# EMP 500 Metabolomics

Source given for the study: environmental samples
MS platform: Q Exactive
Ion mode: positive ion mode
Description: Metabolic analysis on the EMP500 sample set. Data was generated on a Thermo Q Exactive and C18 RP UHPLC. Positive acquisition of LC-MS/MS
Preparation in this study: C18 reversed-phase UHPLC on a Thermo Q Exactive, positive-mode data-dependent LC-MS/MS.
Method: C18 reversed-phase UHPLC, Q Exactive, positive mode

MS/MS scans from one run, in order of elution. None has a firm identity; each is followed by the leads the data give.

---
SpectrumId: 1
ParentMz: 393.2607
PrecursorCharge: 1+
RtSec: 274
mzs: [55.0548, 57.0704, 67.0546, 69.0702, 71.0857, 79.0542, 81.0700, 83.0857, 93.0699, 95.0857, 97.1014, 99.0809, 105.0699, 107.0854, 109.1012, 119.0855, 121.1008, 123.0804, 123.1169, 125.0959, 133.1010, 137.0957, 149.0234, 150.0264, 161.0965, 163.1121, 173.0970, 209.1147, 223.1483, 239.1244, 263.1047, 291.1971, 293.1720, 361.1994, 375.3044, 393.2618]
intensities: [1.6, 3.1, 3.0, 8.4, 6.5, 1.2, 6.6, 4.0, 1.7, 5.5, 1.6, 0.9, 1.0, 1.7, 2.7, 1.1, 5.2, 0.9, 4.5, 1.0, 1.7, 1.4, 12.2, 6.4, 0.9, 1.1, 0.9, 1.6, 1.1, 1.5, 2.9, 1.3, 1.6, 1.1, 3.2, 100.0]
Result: Ion C21H38NaO5+, likely [M+Na]+ of C21H38O5; structure open. Estimated probability 0.85.
Assigned peaks: 393.2618 C21H38NaO5+ precursor | 293.1720 C15H26NaO4+ | 239.1244 C11H20NaO4+ | 209.1147 C10H18NaO3+ | 163.1121 C11H15O+ | 161.0965 C11H13O+ | 137.0957 C9H13O+ | 133.1010 C10H13+ | 125.0959 C8H13O+ | 123.1169 C9H15+ | 123.0804 C8H11O+ | 121.1008 C9H13+ | 119.0855 C9H11+ | 109.1012 C8H13+ | 107.0854 C8H11+ | 105.0699 C8H9+ | 99.0809 C6H11O+ | 97.1014 C7H13+ | 95.0857 C7H11+ | 93.0699 C7H9+ | 83.0857 C6H11+ | 81.0700 C6H9+ | 79.0542 C6H7+ | 71.0857 C5H11+ | 69.0702 C5H9+ | 67.0546 C5H7+ | 57.0704 C4H9+ | 55.0548 C4H7+

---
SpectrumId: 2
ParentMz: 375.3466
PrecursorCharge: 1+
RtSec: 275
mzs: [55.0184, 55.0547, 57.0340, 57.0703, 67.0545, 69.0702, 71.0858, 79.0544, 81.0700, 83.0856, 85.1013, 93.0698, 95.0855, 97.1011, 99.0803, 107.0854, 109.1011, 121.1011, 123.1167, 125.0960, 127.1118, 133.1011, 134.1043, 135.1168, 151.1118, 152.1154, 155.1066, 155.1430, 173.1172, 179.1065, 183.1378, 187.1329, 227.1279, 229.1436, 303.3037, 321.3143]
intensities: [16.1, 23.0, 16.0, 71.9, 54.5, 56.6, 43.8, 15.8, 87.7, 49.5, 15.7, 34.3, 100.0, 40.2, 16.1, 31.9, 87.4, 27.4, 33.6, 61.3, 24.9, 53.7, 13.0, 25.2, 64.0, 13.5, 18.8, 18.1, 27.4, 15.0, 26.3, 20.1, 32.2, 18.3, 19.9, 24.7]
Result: Ion C22H47O4+, likely [M+H]+ of C22H46O4; structure open. Likely class: Fatty Acyls. Estimated probability 0.88.
Assigned peaks: 321.3143 C22H41O+ | 303.3037 C22H39+ | 187.1329 C10H19O3+ | 183.1378 C11H19O2+ | 173.1172 C9H17O3+ | 155.1430 C10H19O+ | 155.1066 C9H15O2+ | 151.1118 C10H15O+ | 135.1168 C10H15+ | 133.1011 C10H13+ | 127.1118 C8H15O+ | 125.0960 C8H13O+ | 123.1167 C9H15+ | 121.1011 C9H13+ | 109.1011 C8H13+ | 107.0854 C8H11+ | 99.0803 C6H11O+ | 97.1011 C7H13+ | 95.0855 C7H11+ | 93.0698 C7H9+ | 85.1013 C6H13+ | 83.0856 C6H11+ | 81.0700 C6H9+ | 79.0544 C6H7+ | 71.0858 C5H11+ | 69.0702 C5H9+ | 67.0545 C5H7+ | 57.0703 C4H9+ | 57.0340 C3H5O+ | 55.0547 C4H7+ | 55.0184 C3H3O+

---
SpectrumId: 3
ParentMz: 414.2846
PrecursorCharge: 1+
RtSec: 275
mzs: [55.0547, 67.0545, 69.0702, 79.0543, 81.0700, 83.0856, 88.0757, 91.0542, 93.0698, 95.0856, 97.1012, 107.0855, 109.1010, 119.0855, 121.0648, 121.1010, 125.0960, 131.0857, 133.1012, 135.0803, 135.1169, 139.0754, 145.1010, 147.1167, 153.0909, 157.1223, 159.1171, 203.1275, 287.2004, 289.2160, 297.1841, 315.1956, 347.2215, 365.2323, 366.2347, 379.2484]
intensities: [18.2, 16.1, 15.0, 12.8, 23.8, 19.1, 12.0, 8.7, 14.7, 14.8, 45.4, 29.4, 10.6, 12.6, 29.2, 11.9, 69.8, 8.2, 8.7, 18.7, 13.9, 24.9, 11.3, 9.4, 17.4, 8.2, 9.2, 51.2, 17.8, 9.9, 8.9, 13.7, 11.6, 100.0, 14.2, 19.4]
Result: Ion formula probably C22H40NO6+. Estimated probability 0.57.
Assigned peaks: 379.2484 C22H35O5+ | 365.2323 C21H33O5+ | 347.2215 C21H31O4+ | 315.1956 C20H27O3+ | 297.1841 C20H25O2+ | 289.2160 C19H29O2+ | 287.2004 C19H27O2+ | 203.1275 C10H19O4+ | 159.1171 C12H15+ | 157.1223 C9H17O2+ | 153.0909 C9H13O2+ | 147.1167 C11H15+ | 145.1010 C11H13+ | 139.0754 C8H11O2+ | 135.1169 C10H15+ | 135.0803 C9H11O+ | 133.1012 C10H13+ | 131.0857 C10H11+ | 125.0960 C8H13O+ | 121.1010 C9H13+ | 121.0648 C8H9O+ | 119.0855 C9H11+ | 109.1010 C8H13+ | 107.0855 C8H11+ | 97.1012 C7H13+ | 95.0856 C7H11+ | 93.0698 C7H9+ | 91.0542 C7H7+ | 83.0856 C6H11+ | 81.0700 C6H9+ | 79.0543 C6H7+ | 69.0702 C5H9+ | 67.0545 C5H7+ | 55.0547 C4H7+

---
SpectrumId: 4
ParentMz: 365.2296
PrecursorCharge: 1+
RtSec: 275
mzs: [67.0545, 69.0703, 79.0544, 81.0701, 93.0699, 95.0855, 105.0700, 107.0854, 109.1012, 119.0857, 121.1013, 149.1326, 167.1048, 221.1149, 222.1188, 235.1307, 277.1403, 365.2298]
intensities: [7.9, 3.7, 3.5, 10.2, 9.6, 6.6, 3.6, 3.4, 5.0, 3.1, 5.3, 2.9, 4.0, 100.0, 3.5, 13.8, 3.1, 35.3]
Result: Ion formula probably C19H34NaO5+. This ion alone may not settle the call. Estimated probability 0.78.
Assigned peaks: 365.2298 C19H34NaO5+ precursor | 235.1307 C12H20NaO3+ | 221.1149 C11H18NaO3+ | 121.1013 C9H13+ | 109.1012 C8H13+ | 95.0855 C7H11+ | 93.0699 C7H9+ | 81.0701 C6H9+ | 67.0545 C5H7+

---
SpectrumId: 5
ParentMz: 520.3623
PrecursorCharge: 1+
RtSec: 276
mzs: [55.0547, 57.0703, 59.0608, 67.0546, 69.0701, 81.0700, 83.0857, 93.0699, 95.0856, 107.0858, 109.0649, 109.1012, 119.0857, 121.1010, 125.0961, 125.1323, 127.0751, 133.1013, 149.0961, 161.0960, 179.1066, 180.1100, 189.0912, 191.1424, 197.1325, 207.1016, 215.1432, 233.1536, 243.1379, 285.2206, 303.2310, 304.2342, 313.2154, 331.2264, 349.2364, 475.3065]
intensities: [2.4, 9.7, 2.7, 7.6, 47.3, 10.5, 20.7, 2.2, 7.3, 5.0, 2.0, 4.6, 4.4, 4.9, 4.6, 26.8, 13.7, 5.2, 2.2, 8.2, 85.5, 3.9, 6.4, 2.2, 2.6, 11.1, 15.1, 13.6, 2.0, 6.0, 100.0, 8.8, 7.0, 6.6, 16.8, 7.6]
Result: Ion C30H50NO6+, likely [M+NH4]+ of C30H46O6; structure open. Estimated probability 0.82.
Assigned peaks: 475.3065 C28H43O6+ | 349.2364 C21H33O4+ | 331.2264 C21H31O3+ | 313.2154 C21H29O2+ | 303.2310 C20H31O2+ | 285.2206 C20H29O+ | 233.1536 C15H21O2+ | 215.1432 C15H19O+ | 207.1016 C12H15O3+ | 189.0912 C12H13O2+ | 179.1066 C11H15O2+ | 161.0960 C11H13O+ | 133.1013 C10H13+ | 127.0751 C7H11O2+ | 125.1323 C9H17+ | 125.0961 C8H13O+ | 121.1010 C9H13+ | 119.0857 C9H11+ | 109.1012 C8H13+ | 107.0858 C8H11+ | 95.0856 C7H11+ | 83.0857 C6H11+ | 81.0700 C6H9+ | 69.0701 C5H9+ | 67.0546 C5H7+ | 57.0703 C4H9+

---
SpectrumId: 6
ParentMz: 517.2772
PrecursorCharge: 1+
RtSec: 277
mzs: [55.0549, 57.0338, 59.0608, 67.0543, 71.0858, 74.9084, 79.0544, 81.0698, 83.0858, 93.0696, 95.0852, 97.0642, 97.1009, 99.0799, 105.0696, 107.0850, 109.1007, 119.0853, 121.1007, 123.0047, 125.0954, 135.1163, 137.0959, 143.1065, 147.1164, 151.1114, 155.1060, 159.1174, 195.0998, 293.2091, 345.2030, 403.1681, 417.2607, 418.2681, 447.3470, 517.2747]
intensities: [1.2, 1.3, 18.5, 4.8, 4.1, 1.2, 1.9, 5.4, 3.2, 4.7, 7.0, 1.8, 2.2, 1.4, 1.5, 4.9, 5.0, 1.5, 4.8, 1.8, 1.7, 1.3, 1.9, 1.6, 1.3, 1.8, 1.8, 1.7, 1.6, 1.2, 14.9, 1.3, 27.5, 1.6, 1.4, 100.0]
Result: Ion formula probably C27H42NaO8+. This ion alone may not settle the call. Estimated probability 0.88.
Assigned peaks: 517.2747 C27H42NaO8+ precursor | 417.2607 C23H38NaO5+ | 345.2030 C19H30NaO4+ | 293.2091 C16H30NaO3+ | 195.0998 C9H16NaO3+ | 159.1174 C12H15+ | 155.1060 C9H15O2+ | 151.1114 C10H15O+ | 147.1164 C11H15+ | 143.1065 C8H15O2+ | 137.0959 C9H13O+ | 135.1163 C10H15+ | 125.0954 C8H13O+ | 123.0047 C4H4NaO3+ | 121.1007 C9H13+ | 119.0853 C9H11+ | 109.1007 C8H13+ | 107.0850 C8H11+ | 105.0696 C8H9+ | 99.0799 C6H11O+ | 97.1009 C7H13+ | 97.0642 C6H9O+ | 95.0852 C7H11+ | 93.0696 C7H9+ | 83.0858 C6H11+ | 81.0698 C6H9+ | 79.0544 C6H7+ | 71.0858 C5H11+ | 67.0543 C5H7+ | 57.0338 C3H5O+ | 55.0549 C4H7+

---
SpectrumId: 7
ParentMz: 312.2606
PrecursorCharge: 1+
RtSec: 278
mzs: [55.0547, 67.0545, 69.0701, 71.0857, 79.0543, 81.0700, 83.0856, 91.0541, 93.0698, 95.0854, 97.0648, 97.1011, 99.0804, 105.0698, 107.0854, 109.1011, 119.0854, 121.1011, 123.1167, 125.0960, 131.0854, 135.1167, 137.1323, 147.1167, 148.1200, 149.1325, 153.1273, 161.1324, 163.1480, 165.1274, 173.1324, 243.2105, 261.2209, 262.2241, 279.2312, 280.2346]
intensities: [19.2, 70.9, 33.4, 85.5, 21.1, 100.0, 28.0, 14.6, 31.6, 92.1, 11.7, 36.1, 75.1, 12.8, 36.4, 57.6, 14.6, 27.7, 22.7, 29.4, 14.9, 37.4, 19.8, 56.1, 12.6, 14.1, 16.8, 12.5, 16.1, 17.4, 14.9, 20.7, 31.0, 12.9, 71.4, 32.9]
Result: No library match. No confident formula. Low-mass fragments fit 109.1011 C8H13+, 107.0854 C8H11+, 105.0698 C8H9+, 97.1011 C7H13+, 97.0648 C6H9O+, 95.0854 C7H11+, 93.0698 C7H9+, 91.0541 C7H7+, 83.0856 C6H11+, 81.0700 C6H9+, 79.0543 C6H7+, 71.0857 C5H11+, 69.0701 C5H9+, 67.0545 C5H7+, 55.0547 C4H7+.

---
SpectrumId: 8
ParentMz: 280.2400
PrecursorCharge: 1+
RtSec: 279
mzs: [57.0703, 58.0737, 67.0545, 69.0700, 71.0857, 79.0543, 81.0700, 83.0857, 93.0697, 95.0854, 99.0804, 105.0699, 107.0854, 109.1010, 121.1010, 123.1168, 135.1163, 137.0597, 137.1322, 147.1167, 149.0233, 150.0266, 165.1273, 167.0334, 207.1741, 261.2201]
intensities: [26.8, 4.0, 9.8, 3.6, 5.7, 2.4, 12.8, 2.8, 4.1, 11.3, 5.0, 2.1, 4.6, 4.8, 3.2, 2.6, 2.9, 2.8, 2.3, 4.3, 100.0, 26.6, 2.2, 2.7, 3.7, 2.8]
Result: Ion formula probably C16H35KN+. This ion alone may not settle the call. Some main peaks are unassigned, so the spectrum may be mixed.

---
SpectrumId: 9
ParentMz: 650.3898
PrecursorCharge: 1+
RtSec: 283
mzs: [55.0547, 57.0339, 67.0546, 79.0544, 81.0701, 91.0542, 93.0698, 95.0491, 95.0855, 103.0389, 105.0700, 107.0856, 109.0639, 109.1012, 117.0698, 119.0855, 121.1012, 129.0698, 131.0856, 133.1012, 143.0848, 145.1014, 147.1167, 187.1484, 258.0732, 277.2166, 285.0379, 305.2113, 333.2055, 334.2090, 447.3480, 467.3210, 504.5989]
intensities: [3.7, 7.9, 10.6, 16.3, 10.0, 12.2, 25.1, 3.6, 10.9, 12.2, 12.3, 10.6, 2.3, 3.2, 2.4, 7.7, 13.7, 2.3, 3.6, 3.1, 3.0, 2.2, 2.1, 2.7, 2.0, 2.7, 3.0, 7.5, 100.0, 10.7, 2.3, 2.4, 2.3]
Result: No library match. Candidate ion formulas, none certain: C35H56NO10+ 0.52. The first would be C35H52O10 as [M+NH4]+. If C35H56NO10+: main product ions: 333.2055 C20H29O4+, 305.2113 C19H29O3+, 121.1012 C9H13+, 119.0855 C9H11+, 107.0856 C8H11+, 105.0700 C8H9+, 103.0389 C4H7O3+, 95.0855 C7H11+, 93.0698 C7H9+, 91.0542 C7H7+, 81.0701 C6H9+, 79.0544 C6H7+, 67.0546 C5H7+, 57.0339 C3H5O+.

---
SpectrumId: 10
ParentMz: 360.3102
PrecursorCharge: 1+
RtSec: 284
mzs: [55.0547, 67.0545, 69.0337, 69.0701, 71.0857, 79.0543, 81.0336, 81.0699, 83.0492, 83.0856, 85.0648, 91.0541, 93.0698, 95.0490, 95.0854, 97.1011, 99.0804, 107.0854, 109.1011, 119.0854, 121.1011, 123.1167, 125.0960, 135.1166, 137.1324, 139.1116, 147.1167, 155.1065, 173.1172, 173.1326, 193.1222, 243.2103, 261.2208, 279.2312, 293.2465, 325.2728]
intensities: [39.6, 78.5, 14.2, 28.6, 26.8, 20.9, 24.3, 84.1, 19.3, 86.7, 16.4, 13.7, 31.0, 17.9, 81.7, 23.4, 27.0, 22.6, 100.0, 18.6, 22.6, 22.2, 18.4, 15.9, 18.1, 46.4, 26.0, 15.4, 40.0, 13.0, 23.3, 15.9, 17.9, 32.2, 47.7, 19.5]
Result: Ion C20H42NO4+, likely [M+NH4]+ of C20H38O4; structure open. Estimated probability 0.78.
Assigned peaks: 325.2728 C20H37O3+ | 293.2465 C19H33O2+ | 279.2312 C18H31O2+ | 261.2208 C18H29O+ | 243.2103 C18H27+ | 193.1222 C12H17O2+ | 173.1326 C13H17+ | 173.1172 C9H17O3+ | 155.1065 C9H15O2+ | 147.1167 C11H15+ | 139.1116 C9H15O+ | 137.1324 C10H17+ | 135.1166 C10H15+ | 125.0960 C8H13O+ | 123.1167 C9H15+ | 121.1011 C9H13+ | 119.0854 C9H11+ | 109.1011 C8H13+ | 107.0854 C8H11+ | 99.0804 C6H11O+ | 97.1011 C7H13+ | 95.0854 C7H11+ | 95.0490 C6H7O+ | 93.0698 C7H9+ | 91.0541 C7H7+ | 85.0648 C5H9O+ | 83.0856 C6H11+ | 83.0492 C5H7O+ | 81.0699 C6H9+ | 81.0336 C5H5O+ | 79.0543 C6H7+ | 71.0857 C5H11+ | 69.0701 C5H9+ | 69.0337 C4H5O+ | 67.0545 C5H7+ | 55.0547 C4H7+

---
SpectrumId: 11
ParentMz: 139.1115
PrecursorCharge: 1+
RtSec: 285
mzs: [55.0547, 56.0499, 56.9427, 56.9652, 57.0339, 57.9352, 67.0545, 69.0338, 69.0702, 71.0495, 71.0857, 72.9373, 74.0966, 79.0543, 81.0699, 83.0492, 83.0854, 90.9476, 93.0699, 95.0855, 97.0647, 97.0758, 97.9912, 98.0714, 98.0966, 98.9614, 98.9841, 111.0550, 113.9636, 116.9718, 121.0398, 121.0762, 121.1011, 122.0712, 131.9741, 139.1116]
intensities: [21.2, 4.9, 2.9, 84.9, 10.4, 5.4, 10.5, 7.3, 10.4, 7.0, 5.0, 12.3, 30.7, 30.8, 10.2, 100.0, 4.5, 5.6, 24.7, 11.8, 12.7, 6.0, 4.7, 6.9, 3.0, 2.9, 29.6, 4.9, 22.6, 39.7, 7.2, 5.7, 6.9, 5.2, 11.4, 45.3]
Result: Ion C9H15O+, likely [M+H]+ of C9H14O; structure open. Estimated probability 0.71.
Possible structures for C9H14O [M+H]+ (probability): 2,4-Nonadienal, CCCCC=CC=CC=O (0.46) | 7-methylocta-2,4-dienal, CC(C)CC=CC=CC=O (0.03) | not listed (0.51)
Assigned peaks: 139.1116 C9H15O+ precursor | 121.1011 C9H13+ | 97.0647 C6H9O+ | 95.0855 C7H11+ | 93.0699 C7H9+ | 83.0854 C6H11+ | 83.0492 C5H7O+ | 81.0699 C6H9+ | 79.0543 C6H7+ | 71.0857 C5H11+ | 71.0495 C4H7O+ | 69.0702 C5H9+ | 69.0338 C4H5O+ | 67.0545 C5H7+ | 57.0339 C3H5O+ | 55.0547 C4H7+

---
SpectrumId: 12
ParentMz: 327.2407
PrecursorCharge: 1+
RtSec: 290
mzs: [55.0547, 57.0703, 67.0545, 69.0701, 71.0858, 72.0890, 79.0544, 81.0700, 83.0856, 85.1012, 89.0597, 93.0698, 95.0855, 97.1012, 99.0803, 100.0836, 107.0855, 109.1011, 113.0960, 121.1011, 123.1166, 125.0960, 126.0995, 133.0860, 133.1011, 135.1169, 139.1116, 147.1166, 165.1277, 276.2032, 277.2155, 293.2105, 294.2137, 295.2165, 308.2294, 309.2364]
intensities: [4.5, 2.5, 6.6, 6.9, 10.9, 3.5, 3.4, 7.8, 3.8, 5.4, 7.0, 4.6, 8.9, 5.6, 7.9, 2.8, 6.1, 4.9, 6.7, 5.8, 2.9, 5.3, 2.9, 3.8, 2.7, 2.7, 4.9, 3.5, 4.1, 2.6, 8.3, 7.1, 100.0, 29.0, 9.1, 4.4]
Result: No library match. No confident formula. Low-mass fragments fit 125.0960 C8H13O+, 121.1011 C9H13+, 107.0855 C8H11+, 97.1012 C7H13+, 95.0855 C7H11+, 89.0597 C4H9O2+, 85.1012 C6H13+, 81.0700 C6H9+, 71.0858 C5H11+, 69.0701 C5H9+, 67.0545 C5H7+.

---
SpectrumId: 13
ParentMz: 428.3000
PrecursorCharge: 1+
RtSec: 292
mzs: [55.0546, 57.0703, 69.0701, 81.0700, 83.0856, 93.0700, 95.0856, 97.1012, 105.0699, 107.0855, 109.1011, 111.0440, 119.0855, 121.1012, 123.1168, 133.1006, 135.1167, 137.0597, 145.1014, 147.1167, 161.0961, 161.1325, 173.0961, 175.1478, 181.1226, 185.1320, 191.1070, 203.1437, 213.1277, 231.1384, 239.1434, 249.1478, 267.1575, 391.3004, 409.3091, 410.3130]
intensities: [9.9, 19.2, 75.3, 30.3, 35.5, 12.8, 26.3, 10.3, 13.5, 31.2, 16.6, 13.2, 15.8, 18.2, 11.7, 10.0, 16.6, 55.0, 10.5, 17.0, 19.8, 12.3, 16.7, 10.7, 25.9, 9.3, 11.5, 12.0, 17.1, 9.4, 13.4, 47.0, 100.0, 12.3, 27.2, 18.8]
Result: Ion C23H42NO6+, likely [M+NH4]+ of C23H38O6; structure open. Estimated probability 0.74.
Possible structures for C23H38O6 [M+NH4]+ (probability): COC(=O)C=C1CCC(OC(C)=O)C(C)(CCCC(C)C(O)CC=C(C)C)OC1 (0.31) | Myelochroic acid, C=C1C(=O)OC(CCCCCCCCCCCCCCCOC(C)=O)C1C(=O)O (0.05) | not listed (0.64)
Assigned peaks: 231.1384 C15H19O2+ | 213.1277 C15H17O+ | 203.1437 C14H19O+ | 191.1070 C12H15O2+ | 185.1320 C14H17+ | 181.1226 C11H17O2+ | 175.1478 C13H19+ | 173.0961 C12H13O+ | 161.1325 C12H17+ | 161.0961 C11H13O+ | 147.1167 C11H15+ | 145.1014 C11H13+ | 137.0597 C8H9O2+ | 135.1167 C10H15+ | 133.1006 C10H13+ | 123.1168 C9H15+ | 121.1012 C9H13+ | 119.0855 C9H11+ | 111.0440 C6H7O2+ | 109.1011 C8H13+ | 107.0855 C8H11+ | 105.0699 C8H9+ | 97.1012 C7H13+ | 95.0856 C7H11+ | 93.0700 C7H9+ | 83.0856 C6H11+ | 81.0700 C6H9+ | 69.0701 C5H9+ | 57.0703 C4H9+ | 55.0546 C4H7+

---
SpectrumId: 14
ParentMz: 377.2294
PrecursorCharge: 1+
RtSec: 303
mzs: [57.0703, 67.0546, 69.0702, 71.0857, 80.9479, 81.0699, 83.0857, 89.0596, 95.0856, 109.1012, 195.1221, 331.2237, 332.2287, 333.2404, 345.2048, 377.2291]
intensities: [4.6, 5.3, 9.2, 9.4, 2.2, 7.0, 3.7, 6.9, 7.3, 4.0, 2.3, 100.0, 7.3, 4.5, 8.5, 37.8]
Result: Ion formula probably C20H34NaO5+. Estimated probability 0.58.
Assigned peaks: 377.2291 C20H34NaO5+ precursor | 345.2048 C19H30NaO4+ | 333.2404 C19H34NaO3+ | 331.2237 C19H32NaO3+ | 95.0856 C7H11+ | 81.0699 C6H9+ | 71.0857 C5H11+ | 69.0702 C5H9+ | 67.0546 C5H7+ | 57.0703 C4H9+

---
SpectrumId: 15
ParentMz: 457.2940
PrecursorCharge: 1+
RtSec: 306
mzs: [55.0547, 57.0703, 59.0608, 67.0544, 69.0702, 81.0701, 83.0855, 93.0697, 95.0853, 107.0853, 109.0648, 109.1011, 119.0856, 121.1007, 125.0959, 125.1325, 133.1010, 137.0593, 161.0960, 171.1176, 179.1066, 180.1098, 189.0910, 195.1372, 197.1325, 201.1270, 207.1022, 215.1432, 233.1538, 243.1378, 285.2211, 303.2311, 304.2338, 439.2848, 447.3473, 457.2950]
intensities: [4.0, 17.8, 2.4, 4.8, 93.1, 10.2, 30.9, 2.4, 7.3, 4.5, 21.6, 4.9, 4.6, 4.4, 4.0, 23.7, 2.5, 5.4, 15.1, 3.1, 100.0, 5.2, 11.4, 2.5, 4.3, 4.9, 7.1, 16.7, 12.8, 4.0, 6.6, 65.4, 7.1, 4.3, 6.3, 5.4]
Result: Ion formula probably C28H41O5+. This scan alone may not settle the call. Estimated probability 0.80.
Assigned peaks: 457.2950 C28H41O5+ precursor | 439.2848 C28H39O4+ | 303.2311 C20H31O2+ | 285.2211 C20H29O+ | 243.1378 C16H19O2+ | 233.1538 C15H21O2+ | 215.1432 C15H19O+ | 207.1022 C12H15O3+ | 201.1270 C14H17O+ | 197.1325 C15H17+ | 189.0910 C12H13O2+ | 179.1066 C11H15O2+ | 161.0960 C11H13O+ | 137.0593 C8H9O2+ | 125.1325 C9H17+ | 121.1007 C9H13+ | 119.0856 C9H11+ | 109.1011 C8H13+ | 109.0648 C7H9O+ | 107.0853 C8H11+ | 95.0853 C7H11+ | 83.0855 C6H11+ | 81.0701 C6H9+ | 69.0702 C5H9+ | 67.0544 C5H7+ | 57.0703 C4H9+

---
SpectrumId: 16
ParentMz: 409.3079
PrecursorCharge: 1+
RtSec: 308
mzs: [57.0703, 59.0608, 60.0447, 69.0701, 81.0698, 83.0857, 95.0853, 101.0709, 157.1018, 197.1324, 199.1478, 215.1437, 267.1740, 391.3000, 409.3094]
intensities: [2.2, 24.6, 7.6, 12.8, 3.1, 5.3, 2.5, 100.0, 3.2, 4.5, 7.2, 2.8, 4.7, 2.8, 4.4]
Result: Ion formula probably C28H41O2+. This scan alone may not settle the call. Some main peaks are unassigned, so the spectrum may be mixed.
